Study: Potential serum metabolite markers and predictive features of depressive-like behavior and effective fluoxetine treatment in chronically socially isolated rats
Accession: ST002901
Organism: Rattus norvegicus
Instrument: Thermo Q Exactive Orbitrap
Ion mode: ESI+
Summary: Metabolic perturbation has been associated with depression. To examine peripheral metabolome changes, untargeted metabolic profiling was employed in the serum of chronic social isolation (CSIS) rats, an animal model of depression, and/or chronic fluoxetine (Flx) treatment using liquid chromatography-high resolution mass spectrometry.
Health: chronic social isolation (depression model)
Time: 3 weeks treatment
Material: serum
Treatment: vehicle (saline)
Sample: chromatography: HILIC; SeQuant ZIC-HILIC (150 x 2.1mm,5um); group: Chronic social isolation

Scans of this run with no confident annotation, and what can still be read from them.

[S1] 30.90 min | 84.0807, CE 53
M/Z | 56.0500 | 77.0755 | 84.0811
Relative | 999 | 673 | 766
assignment | C3H6N+ | - | precursor
Best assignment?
The ion is C5H10N+. A better scan would help confirm this. Confidence 0.98. The spectrum may be mixed.
Chance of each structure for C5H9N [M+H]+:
  13% Pentanenitrile, CCCCC#N
  6% 2-Methylbutyronitrile, CCC(C)C#N
  81% not listed

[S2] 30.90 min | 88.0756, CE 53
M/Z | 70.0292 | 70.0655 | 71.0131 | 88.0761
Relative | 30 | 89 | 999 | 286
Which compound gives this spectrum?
The ion is C4H10NO+. A better scan would help confirm this. Much of the strong signal is not assigned to this ion. The spectrum may be mixed.

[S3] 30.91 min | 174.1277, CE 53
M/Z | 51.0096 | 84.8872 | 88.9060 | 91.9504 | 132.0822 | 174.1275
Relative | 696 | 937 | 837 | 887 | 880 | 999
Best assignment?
The ion is C12H16N+. A better scan would help confirm this. Much of the strong signal is not assigned to this ion.

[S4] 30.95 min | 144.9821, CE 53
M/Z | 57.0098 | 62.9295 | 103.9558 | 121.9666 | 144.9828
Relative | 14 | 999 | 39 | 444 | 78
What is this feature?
Reads as inorganic or metal-containing ion. Confidence 0.80.

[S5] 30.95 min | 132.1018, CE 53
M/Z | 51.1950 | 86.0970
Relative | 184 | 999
assignment | - | C5H12N+
What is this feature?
Likely formula C6H13NO2 ([M+H]+, ion C6H14NO2+). Class: Carboxylic acids and derivatives. A better scan would help confirm this. Confidence 0.71.
Chance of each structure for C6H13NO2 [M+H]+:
  25% Isoleucine, CCC(C)C(N)C(=O)O
  5% Leucine, CC(C)CC(N)C(=O)O
  70% not listed

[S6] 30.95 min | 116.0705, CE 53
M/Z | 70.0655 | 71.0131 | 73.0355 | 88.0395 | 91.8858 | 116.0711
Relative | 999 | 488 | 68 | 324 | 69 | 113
assignment | C4H8N+ | C3H3O2+ | - | C3H6NO2+ | - | precursor
Annotation?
Tentatively Proline, O=C(O)C1CCCN1 (C5H9NO2, [M+H]+). Class: Carboxylic acids and derivatives. Confidence 0.59.
Chance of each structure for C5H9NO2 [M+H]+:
  59% Proline, O=C(O)C1CCCN1
  41% not listed

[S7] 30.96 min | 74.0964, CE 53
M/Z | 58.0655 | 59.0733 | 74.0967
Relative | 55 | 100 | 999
assignment | C3H8N+ | - | precursor
Identity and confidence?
The ion is C4H12N+. Class: Organonitrogen compounds. Confidence 1.00.
Chance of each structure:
  30% Tetramethylammonium, C[N+](C)(C)C as [M]+
  9% N,N-Dimethylethylamine, CCN(C)C as [M+H]+
  61% not listed

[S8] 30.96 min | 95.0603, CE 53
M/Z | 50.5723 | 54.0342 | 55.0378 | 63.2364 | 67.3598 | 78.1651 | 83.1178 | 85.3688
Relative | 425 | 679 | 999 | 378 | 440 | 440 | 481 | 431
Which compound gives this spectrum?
Best ion formula, uncertain: C5H7N2+. Much of the strong signal is not assigned to this ion.

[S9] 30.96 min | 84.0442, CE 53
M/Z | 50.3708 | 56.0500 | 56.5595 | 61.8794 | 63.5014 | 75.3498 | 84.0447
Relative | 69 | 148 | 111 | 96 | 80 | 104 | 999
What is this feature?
The ion is C4H6NO+. A better scan would help confirm this. The spectrum may be mixed.

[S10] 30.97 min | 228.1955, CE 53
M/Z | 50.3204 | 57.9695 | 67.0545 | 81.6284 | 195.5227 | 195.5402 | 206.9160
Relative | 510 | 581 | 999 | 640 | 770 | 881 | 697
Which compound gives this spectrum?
The ion is C13H26NO2+. Much of the strong signal is not assigned to this ion.

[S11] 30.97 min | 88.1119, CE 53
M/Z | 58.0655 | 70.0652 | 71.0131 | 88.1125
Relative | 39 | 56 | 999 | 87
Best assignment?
Best ion formula, uncertain: C5H14N+. Much of the strong signal is not assigned to this ion. The spectrum may be mixed.

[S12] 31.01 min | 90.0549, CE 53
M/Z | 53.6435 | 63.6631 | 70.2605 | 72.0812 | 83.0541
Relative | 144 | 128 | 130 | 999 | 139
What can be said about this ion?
The ion is C3H8NO2+. A better scan would help confirm this. Much of the strong signal is not assigned to this ion.

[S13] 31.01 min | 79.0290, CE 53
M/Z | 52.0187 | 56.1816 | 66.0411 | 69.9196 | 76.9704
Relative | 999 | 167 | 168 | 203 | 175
assignment | C3H2N+ | - | - | - | -
Annotation?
Best ion formula, uncertain: C4H3N2+. Confidence 0.81.
Chance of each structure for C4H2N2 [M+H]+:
  12% fumaronitrile, N#CC=CC#N
  88% not listed

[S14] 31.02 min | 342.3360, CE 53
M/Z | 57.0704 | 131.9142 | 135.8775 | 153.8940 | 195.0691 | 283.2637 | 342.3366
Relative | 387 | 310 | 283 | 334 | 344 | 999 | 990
assignment | C4H9+ | - | - | - | - | C18H35O2+ | precursor
What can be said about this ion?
Best ion formula, uncertain: C21H44NO2+. Confidence 0.80.
Chance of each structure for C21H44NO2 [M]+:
  26% hexadecanoylcholine, CCCCCCCCCCCCCCCC(=O)OCC[N+](C)(C)C
  74% not listed

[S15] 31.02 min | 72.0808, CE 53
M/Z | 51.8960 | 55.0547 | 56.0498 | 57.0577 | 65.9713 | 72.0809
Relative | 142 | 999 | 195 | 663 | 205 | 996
assignment | - | C4H7+ | C3H6N+ | - | - | precursor
Which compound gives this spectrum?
Likely formula C4H9N ([M+H]+, ion C4H10N+). Confidence 0.86.
Chance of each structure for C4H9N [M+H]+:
  9% Pyrrolidine, C1CCNC1
  4% butan-2-imine, CCC(C)=N
  4% 2,3-dimethylaziridine, CC1NC1C
  3% N-methylprop-1-en-2-amine, C=C(C)NC
  3% 2,2-dimethylaziridine, CC1(C)CN1
  77% not listed

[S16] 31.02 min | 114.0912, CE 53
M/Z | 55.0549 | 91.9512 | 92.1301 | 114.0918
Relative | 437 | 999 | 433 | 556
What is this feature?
The ion is C6H12NO+.

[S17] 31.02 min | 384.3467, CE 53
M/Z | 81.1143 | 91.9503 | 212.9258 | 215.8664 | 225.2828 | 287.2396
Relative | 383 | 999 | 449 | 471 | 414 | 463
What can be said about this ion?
Best ion formula, uncertain: C23H46NO3+. Much of the strong signal is not assigned to this ion.

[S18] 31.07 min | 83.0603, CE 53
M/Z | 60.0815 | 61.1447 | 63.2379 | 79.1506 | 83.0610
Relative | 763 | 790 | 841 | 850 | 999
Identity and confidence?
The ion is C4H7N2+. A better scan would help confirm this. Much of the strong signal is not assigned to this ion.

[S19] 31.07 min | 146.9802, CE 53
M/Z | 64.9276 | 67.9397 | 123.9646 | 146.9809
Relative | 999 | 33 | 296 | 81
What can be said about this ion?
Reads as inorganic or metal-containing ion. A better scan would help confirm this. Confidence 0.78.

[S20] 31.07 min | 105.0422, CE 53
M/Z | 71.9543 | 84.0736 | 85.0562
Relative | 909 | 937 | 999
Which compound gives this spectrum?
The ion is C4H6N2Na+. Another ion of the same compound would help confirm this. Much of the strong signal is not assigned to this ion.

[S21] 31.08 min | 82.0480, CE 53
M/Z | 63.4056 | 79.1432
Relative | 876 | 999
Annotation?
The ion is C4H5N2+. What was isolated is the M+1 isotope of that ion.

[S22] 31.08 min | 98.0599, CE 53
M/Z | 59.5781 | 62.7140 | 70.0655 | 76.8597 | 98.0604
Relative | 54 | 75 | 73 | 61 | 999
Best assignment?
The ion is C5H8NO+. A better scan would help confirm this.

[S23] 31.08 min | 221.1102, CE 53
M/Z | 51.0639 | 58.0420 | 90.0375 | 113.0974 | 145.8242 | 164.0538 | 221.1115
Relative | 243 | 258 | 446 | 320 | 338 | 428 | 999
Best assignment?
Tentatively Xylazine, Cc1cccc(C)c1NC1=NCCCS1 (C12H16N2S, [M+H]+).

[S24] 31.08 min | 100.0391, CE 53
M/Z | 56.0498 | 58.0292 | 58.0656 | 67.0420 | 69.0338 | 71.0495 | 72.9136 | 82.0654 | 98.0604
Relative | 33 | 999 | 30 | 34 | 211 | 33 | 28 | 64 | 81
assignment | - | C2H4NO+ | - | - | - | - | - | - | -
Identity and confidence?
Best ion formula, uncertain: C4H6NO2+. Confidence 0.63. The spectrum may be mixed.

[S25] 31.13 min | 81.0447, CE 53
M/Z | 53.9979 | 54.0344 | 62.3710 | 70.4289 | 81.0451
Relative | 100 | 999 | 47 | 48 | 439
assignment | - | C3H4N+ | - | - | precursor
What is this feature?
Likely formula C4H4N2 ([M+H]+, ion C4H5N2+). Confidence 0.88.
Chance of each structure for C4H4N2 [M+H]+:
  29% Pyrimidine, c1cncnc1
  7% Pyridazine, c1ccnnc1
  7% Pyrazine, c1cnccn1
  57% not listed

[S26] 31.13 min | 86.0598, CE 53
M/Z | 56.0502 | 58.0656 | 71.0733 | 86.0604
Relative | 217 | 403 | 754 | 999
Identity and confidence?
Likely formula C4H7NO ([M+H]+, ion C4H8NO+).

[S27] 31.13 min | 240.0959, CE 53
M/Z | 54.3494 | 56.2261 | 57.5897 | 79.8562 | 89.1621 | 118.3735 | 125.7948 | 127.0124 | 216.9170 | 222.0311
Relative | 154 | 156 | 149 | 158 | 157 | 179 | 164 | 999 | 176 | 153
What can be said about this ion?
The ion is C13H17ClNO+. What was isolated is the M+2 isotope of that ion.

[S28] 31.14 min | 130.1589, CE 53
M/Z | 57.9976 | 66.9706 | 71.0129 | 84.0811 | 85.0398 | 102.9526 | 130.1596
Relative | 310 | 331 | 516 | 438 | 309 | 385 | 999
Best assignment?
Best ion formula, uncertain: C8H20N+. Much of the strong signal is not assigned to this ion. The spectrum may be mixed.

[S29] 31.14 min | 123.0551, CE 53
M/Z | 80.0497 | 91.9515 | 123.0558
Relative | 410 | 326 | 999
assignment | C5H6N+ | - | precursor
Annotation?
Likely formula C6H6N2O ([M+H]+, ion C6H7N2O+). A better scan would help confirm this. Confidence 0.75. The spectrum may be mixed.
Chance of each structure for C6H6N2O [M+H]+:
  36% Isonicotinamide, NC(=O)c1ccncc1
  29% Nicotinamide, NC(=O)c1cccnc1
  3% 4H-pyrrolo[1,2-e][1,2,5]oxadiazine, C1=NOc2cccn2C1
  32% not listed

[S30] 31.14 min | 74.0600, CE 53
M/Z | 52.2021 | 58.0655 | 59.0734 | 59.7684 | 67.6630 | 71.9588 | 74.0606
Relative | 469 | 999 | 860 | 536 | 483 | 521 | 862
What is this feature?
The ion is C3H8NO+. The spectrum may be mixed.

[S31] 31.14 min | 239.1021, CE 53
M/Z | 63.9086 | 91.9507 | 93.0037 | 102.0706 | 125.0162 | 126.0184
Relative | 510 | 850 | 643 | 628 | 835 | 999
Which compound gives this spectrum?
Best ion formula, uncertain: C11H15N2O4+. A better scan would help confirm this. Much of the strong signal is not assigned to this ion.

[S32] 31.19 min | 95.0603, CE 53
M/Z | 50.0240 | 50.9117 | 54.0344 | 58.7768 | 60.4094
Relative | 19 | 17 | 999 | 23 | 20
assignment | - | - | C3H4N+ | - | -
What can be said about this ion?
The ion is C5H7N2+. Confidence 0.98.

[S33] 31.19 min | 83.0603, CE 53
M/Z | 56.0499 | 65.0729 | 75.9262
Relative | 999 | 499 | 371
assignment | C3H6N+ | - | -
Which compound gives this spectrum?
Likely formula C4H6N2 ([M+H]+, ion C4H7N2+). Confidence 0.77.
Chance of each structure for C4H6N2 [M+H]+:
  41% Fomepizole, Cc1cn[nH]c1
  12% 1-Methylimidazole, Cn1ccnc1
  6% 4-methylimidazole, Cc1cnc[nH]1
  41% not listed

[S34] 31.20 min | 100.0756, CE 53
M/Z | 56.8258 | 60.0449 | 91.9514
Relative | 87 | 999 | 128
assignment | - | C2H6NO+ | -
Which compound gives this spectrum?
The ion is C5H10NO+. Confidence 0.98.
